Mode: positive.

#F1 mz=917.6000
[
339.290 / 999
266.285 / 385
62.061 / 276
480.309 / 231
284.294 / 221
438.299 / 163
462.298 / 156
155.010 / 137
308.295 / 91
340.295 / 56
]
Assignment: Best ion formula, uncertain: C44H91N2O13P2+. Another ion of the same compound would help confirm this. Estimated probability 0.61. Retention time: 382 s.
Peaks:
62.061 C2H8NO+
155.010 C3H8O5P+
266.285 C18H36N+
284.294 C18H38NO+
308.295 C20H38NO+
339.290 C21H39O3+
462.298 C23H45NO6P+

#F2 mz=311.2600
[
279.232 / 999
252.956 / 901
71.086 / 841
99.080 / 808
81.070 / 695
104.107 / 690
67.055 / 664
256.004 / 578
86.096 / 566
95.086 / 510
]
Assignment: Low-mass fragments fit 104.107 C5H14NO+, 99.080 C6H11O+, 95.086 C7H11+, 86.096 C5H12N+, 81.070 C6H9+, 71.086 C5H11+, 67.055 C5H7+. Commonly read as 104.107 (choline), though other structures fit. No formula scored well. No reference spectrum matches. Retention time: 388 s.

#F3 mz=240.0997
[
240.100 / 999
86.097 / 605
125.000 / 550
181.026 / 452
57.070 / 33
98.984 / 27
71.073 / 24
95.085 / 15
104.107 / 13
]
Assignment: [M]+ of C8H19NO5P; a weak lead is C[N+](C)(C)CCOP(=O)(O)OCCC=O or something close to it. Likely class: Organic phosphoric acids and derivatives. Estimated probability 0.50. Retention time: 385 s.
Possible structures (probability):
Glycero-3-phosphocholine, C[N+](C)(C)CCOP(=O)([O-])OCC(O)CO as [M+H-H2O]+: 0.30
C[N+](C)(C)CCOP(=O)(O)OCCC=O as [M]+: 0.21
C[N+](C)(C)CCOP(=O)([O-])OCC1CO1 as [M+H]+: 0.06
2-oxopropyl 2-(trimethylazaniumyl)ethyl phosphate, CC(=O)COP(=O)([O-])OCC[N+](C)(C)C as [M]+: 0.06
other: 0.37
Peaks:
57.070 C4H9+
86.097 C5H12N+
98.984 H4O4P+
125.000 C2H6O4P+
181.026 C5H10O5P+ (loss of C3H9N)
240.100 C8H19NO5P+ precursor

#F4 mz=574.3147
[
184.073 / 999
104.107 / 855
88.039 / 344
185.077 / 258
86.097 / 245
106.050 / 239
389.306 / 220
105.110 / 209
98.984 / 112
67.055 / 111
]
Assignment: Probably LPS 22:4, C28H48NO9P, as [M+H]+. Estimated probability 0.72. Retention time: 390 s.
Peaks:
67.055 C5H7+
86.097 C5H12N+
88.039 C3H6NO2+
98.984 H4O4P+
104.107 C5H14NO+
106.050 C3H8NO3+
184.073 C5H15NO4P+
389.306 C25H41O3+

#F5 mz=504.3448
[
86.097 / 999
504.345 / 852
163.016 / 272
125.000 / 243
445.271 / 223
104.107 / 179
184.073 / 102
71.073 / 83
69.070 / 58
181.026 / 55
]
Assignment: C24H52NNaO6P+; most likely C24H52NO6P as [M+Na]+. No structure assigned. Another ion of the same compound would help confirm this. Estimated probability 0.81. Retention time: 383 s.
Peaks:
69.070 C5H9+
86.097 C5H12N+
104.107 C5H14NO+
445.271 C21H43NaO6P+ (loss of C3H9N)
504.345 C24H52NNaO6P+ precursor

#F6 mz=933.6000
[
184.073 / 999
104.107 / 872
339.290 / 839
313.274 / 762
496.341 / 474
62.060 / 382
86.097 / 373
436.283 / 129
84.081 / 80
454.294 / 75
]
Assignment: Low-mass fragments fit 104.107 C5H14NO+, 86.097 C5H12N+, 84.081 C5H10N+, 62.060 C2H8NO+. Commonly read as 104.107 (choline), though other structures fit. No formula scored well. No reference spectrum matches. Retention time: 380 s.

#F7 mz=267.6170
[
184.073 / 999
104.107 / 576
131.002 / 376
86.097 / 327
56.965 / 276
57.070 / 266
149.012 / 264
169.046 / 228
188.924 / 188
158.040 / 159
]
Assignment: Low-mass fragments fit 57.070 C4H9+. No formula scored well. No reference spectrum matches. Retention time: 381 s.

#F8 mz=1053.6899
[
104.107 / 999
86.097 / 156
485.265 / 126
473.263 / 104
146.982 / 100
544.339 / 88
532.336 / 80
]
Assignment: Low-mass fragments fit 104.107 C5H14NO+, 86.097 C5H12N+. Commonly read as 104.107 (choline), though other structures fit. No formula scored well. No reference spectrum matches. Retention time: 390 s.

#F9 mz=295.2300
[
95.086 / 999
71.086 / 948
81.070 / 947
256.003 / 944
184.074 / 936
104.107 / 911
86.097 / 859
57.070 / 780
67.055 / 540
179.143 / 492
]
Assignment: Low-mass fragments fit 95.086 C7H11+, 86.097 C5H12N+, 81.070 C6H9+, 71.086 C5H11+, 67.055 C5H7+, 57.070 C4H9+. No formula scored well. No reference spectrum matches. Retention time: 388 s.

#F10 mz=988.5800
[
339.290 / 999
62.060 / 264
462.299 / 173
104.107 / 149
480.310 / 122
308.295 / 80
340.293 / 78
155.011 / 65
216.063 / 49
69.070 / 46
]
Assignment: Low-mass fragments fit 104.107 C5H14NO+, 62.060 C2H8NO+. No formula scored well. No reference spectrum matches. Retention time: 380 s.

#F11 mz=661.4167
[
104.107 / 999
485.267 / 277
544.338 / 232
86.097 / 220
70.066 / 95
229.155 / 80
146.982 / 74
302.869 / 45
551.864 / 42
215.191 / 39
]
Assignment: Low-mass fragments fit 104.107 C5H14NO+, 86.097 C5H12N+, 70.066 C4H8N+. Commonly read as 104.107 (choline), 86.097 (leucine or isoleucine immonium), though other structures fit. Ranked ion formulas (unconfirmed): C35H57N4O8+ (score 0.08, explains 66%). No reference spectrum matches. Retention time: 389 s.

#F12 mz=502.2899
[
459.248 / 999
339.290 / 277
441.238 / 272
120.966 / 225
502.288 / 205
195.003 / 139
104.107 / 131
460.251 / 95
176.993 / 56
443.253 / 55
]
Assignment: Probably LPE 18:1, C23H46NO7P, as [M+Na]+. Estimated probability 0.83. Retention time: 382 s.
Peaks:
104.107 C5H14NO+
176.993 C3H7NaO5P+
195.003 C3H9NaO6P+
339.290 C21H39O3+
441.238 C21H39NaO6P+ (loss of C2H7NO)
443.253 C21H41NaO6P+ (loss of C2H5NO)
459.248 C21H41NaO7P+ (loss of C2H5N)
502.288 C23H46NNaO7P+ precursor

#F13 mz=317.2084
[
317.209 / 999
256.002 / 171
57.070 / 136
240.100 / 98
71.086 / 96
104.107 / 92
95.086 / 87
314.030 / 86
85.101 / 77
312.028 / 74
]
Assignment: Low-mass fragments fit 104.107 C5H14NO+, 95.086 C7H11+, 85.101 C6H13+, 71.086 C5H11+, 57.070 C4H9+. Commonly read as 104.107 (choline), though other structures fit. No formula scored well. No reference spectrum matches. Retention time: 387 s.

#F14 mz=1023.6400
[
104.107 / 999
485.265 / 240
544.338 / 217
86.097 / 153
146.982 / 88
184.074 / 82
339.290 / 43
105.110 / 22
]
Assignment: Low-mass fragments fit 104.107 C5H14NO+, 86.097 C5H12N+. Commonly read as 104.107 (choline), though other structures fit. No formula scored well. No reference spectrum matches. Retention time: 383 s.

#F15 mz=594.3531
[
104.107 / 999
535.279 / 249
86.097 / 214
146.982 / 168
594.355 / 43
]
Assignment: Tentatively the lipid LPC 22:4 (C30H54NO7P, [M+Na]+). Estimated probability 0.62. Retention time: 389 s.
Peaks:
86.097 C5H12N+
104.107 C5H14NO+
146.982 C2H5NaO4P+
535.279 C27H45NaO7P+ (loss of C3H9N)
594.355 C30H54NNaO7P+ precursor

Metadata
Source: Mus musculus
Acquired on: Q Exactive
Extract: methanol-water (1:1)
Material: duodenum
Method: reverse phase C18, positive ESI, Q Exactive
Dataset: ABX 3D Mouse Plates 1-16
Tags: 3DMouse
